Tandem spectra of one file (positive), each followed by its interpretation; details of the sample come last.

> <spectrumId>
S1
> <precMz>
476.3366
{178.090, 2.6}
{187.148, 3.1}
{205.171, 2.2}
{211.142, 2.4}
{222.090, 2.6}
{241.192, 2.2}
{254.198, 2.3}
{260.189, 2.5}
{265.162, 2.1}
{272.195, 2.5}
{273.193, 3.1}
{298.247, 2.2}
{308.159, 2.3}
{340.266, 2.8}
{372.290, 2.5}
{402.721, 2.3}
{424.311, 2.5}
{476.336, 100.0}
Ion formula probably C28H46NO5+. tR 5.8 min.

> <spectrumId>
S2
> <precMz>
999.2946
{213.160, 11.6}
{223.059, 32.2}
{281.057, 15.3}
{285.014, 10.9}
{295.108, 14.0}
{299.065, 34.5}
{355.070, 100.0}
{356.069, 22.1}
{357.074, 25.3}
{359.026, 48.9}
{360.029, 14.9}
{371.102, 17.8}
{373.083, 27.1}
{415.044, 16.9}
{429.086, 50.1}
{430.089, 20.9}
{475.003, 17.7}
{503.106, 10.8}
Reads as siloxane background ion. Confidence 0.95. tR 11.5 min.

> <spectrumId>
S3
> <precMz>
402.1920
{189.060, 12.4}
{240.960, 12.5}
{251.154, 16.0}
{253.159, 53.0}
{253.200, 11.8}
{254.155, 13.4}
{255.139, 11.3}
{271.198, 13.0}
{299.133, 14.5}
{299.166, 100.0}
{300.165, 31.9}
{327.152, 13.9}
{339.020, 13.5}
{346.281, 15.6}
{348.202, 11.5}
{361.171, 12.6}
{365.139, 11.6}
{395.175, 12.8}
Ion formula probably C22H28NO6+. A better scan would help confirm this. tR 4.4 min.

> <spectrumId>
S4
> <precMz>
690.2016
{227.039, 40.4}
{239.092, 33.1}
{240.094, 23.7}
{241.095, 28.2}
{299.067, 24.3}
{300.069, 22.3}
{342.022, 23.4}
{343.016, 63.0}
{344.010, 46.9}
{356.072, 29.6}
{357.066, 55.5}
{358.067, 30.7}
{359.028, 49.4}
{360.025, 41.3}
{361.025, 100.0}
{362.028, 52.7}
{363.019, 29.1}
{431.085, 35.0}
Tentative formulas, best first: C32H36NO16+ (96% of fragment height). Under C32H36NO16+: assigned ions: 363.019 C12H11O13+, 361.025 C9H13O15+, 357.066 C11H17O13+, 344.010 C8H10NO14+, 343.016 C9H11O14+, 239.092 C12H15O5+, 227.039 C6H11O9+. tR 11.8 min.

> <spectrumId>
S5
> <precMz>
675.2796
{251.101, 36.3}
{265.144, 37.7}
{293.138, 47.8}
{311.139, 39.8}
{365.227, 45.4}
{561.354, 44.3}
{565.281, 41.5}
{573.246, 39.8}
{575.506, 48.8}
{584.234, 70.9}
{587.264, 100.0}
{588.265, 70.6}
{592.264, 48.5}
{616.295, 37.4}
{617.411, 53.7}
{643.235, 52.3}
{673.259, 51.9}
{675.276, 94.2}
Likely formula C37H40N4O7 ([M+Na]+, ion C37H40N4NaO7+). Class: Tetrapyrroles and derivatives. Another ion of the same compound would help confirm this. Confidence 0.87. tR 9.0 min.
Peak formulas, by exact mass: 675.276 precursor; 592.264 C35H39NNaO6+ (C2HN3O lost); 584.234 C31H35N3NaO7+ (C6H5N lost); 573.246 C33H34N4NaO4+; 251.101 C10H16N2NaO4+

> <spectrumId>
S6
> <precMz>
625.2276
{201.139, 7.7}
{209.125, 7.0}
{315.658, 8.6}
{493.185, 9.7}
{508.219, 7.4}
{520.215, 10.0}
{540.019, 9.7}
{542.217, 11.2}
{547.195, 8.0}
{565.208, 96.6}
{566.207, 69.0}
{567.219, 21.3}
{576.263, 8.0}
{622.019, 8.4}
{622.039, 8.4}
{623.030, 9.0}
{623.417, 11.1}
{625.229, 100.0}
Precursor loses C2H4O2 to 565.208, C5H8O4 to 493.185. tR 6.4 min.

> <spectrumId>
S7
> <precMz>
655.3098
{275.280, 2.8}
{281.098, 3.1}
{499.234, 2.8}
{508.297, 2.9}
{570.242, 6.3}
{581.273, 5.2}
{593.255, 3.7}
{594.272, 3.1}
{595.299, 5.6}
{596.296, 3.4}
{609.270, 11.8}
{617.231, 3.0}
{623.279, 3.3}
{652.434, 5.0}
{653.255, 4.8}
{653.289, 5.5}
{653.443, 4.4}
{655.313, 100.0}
Ion formula probably C37H43N4O7+. A better scan would help confirm this. tR 7.5 min.

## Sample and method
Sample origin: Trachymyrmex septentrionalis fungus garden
Mass spectrometer: maXis
Extract: dichloromethane/methanol
Method: C18 reversed phase, ESI, maXis Q-TOF
Material: fungus garden
Project: NSF T septentrionalis Fungus Gardens Extracts 01
